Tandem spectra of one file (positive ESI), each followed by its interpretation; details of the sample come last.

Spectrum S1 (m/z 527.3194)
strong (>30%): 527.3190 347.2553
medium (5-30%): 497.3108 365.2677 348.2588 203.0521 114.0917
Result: Small ions: 114.0917 C6H12NO+. No confident formula. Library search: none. Observed at 3.3 min.

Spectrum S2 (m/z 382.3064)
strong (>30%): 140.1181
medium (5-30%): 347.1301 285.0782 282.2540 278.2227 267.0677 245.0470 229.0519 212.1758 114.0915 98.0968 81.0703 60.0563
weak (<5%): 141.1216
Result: Small ions: 140.1181 C7H14N3+, 114.0915 C6H12NO+, 98.0968 C6H12N+, 81.0703 C6H9+. No confident formula. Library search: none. Observed at 3.3 min.

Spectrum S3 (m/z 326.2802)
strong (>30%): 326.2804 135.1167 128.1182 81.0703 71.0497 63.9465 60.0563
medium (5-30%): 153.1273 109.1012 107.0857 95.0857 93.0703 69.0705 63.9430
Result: Small ions: 153.1273 C10H17O+, 128.1182 C6H14N3+, 109.1012 C8H13+, 107.0857 C8H11+, 95.0857 C7H11+, 93.0703 C7H9+, 81.0703 C6H9+, 71.0497 C4H7O+, 69.0705 C5H9+. No confident formula. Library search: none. Observed at 3.4 min.

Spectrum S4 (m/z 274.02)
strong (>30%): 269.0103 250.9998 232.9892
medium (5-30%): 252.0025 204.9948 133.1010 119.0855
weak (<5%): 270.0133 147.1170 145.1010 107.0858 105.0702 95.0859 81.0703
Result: No confident formula. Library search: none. Observed at 3.6 min.

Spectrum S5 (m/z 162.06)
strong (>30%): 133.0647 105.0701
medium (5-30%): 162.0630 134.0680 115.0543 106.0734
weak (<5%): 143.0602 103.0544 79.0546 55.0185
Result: No confident formula. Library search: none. Observed at 3.6 min.

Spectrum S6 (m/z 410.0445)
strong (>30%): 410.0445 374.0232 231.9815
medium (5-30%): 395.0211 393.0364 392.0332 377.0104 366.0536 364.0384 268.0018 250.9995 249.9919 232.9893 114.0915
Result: Small ions: 114.0915 C6H12NO+. No confident formula. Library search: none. Observed at 3.6 min.

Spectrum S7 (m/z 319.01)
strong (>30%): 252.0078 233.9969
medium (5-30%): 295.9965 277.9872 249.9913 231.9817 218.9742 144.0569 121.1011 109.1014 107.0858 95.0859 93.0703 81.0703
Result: Small ions: 109.1014 C8H13+, 107.0858 C8H11+, 95.0859 C7H11+, 93.0703 C7H9+, 81.0703 C6H9+. No confident formula. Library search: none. Observed at 3.6 min.

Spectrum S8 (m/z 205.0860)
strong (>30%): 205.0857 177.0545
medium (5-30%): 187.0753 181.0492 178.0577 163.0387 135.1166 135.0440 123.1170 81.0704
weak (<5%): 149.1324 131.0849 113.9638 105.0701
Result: Small ions: 105.0701 C8H9+, 81.0704 C6H9+. No confident formula. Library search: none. Observed at 4.0 min.

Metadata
Source: Euphorbiaceae
Mass spectrometer: Q-Exactive Plus
Preparation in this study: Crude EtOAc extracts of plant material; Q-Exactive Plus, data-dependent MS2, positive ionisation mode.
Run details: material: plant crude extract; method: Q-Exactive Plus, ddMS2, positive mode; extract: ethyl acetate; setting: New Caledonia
Title: New Caledonian Euphorbiaceae part1
